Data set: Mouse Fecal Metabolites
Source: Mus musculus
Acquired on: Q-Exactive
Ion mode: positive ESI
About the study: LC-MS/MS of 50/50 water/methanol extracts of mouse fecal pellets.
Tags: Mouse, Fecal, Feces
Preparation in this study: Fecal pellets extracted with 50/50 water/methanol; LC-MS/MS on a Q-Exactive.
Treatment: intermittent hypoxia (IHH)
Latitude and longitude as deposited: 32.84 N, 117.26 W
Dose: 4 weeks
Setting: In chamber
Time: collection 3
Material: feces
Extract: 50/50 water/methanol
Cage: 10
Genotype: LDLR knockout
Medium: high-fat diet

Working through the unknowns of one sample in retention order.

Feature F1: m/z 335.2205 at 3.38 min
93.0699:26[C7H9+] 95.0855:33[C7H11+] 121.1028:26 147.1170:32[C11H15+ (loss of C9H16O4)] 149.1326:25[C11H17+ (loss of C9H14O4)] 253.1950:34[C19H25+ (loss of CH6O4)] 271.2051:66[C19H27O+ (loss of CH2O2 + H2O)] 289.2154:100[C19H29O2+ (loss of CH2O2)] 290.2189:25 317.2162:48
Interpretation: C20H31O4+; most likely C20H30O4 as [M+H]+. No structure assigned. Estimated probability 0.82.
Ranked candidates for C20H30O4 [M+H]+: Agathic acid, C=C1CCC2C(C)(C(=O)O)CCCC2(C)C1CCC(C)=CC(=O)O (0.08) | C=CC1(C)CC(O)C2(CCC3C(C)(C(=O)O)CCCC3(C)C2=O)C1 (0.06) | CC12CCC3C(CCC4C(C)(C(=O)O)CCCC34C)(C1)OC(=O)C2 (0.04) | CC12CCC3(O)C(CCC4C(C)(C(=O)O)CCCC43C)(CC1=O)C2 (0.04) | CC1(C(=O)O)CCCC2(C)C3CCC4(CO)CC3(CCC12)CC4=O (0.03) | not listed (0.75)

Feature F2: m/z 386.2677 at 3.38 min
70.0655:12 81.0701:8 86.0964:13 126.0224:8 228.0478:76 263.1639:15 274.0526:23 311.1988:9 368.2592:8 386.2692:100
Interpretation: Tentative composition C24H36NO3+.

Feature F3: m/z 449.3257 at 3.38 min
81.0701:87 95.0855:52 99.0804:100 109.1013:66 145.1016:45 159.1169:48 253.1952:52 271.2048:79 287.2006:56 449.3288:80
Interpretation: Fragments with one fitting formula: 159.1169 C12H15+, 145.1016 C11H13+, 109.1013 C8H13+, 95.0855 C7H11+, 81.0701 C6H9+.

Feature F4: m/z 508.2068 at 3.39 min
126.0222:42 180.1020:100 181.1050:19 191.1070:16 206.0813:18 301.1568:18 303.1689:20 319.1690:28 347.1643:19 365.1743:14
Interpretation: No annotation.

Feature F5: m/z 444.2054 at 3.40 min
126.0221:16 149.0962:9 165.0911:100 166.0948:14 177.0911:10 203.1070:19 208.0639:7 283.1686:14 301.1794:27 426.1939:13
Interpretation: Neutral losses: H2O to 426.1939.

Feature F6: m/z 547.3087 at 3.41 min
86.0966:19[C5H12N+] 126.0221:100[C2H8NO3S+] 208.0674:19[C10H12N2OS+•] 351.2332:17 387.2539:19 413.3057:16 476.2468:25[C26H38NO5S+ (loss of H9NO3)] 494.2573:28[C26H40NO6S+ (loss of 2 H2O + NH3)] 512.2687:56[C26H42NO7S+ (loss of H2O + NH3)] 513.2706:18
Interpretation: Tentative composition C26H47N2O8S+. Another ion of the same compound would help confirm this. Estimated probability 0.66.

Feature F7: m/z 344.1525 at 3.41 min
81.0701:45[C6H9+] 95.0855:49[C7H11+] 119.0857:35[C9H11+] 121.1029:33 126.0222:54[C2H8NO3S+] 177.1276:100[C12H17O+ (loss of C4H9NO4S)] 191.1433:39[C13H19O+ (loss of C3H7NO4S)] 193.1591:38[C13H21O+ (loss of C3H5NO4S)] 219.1382:50[C14H19O2+ (loss of C2H7NO3S)] 344.1525:99[C16H26NO5S+ (precursor)]
Interpretation: Tentative composition C16H26NO5S+. A better scan would help confirm this. Estimated probability 0.76.

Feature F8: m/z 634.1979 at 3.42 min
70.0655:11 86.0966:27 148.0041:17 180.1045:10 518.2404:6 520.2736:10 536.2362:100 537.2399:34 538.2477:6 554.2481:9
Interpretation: Fragments with one fitting formula: 86.0966 C5H12N+, 70.0655 C4H8N+.
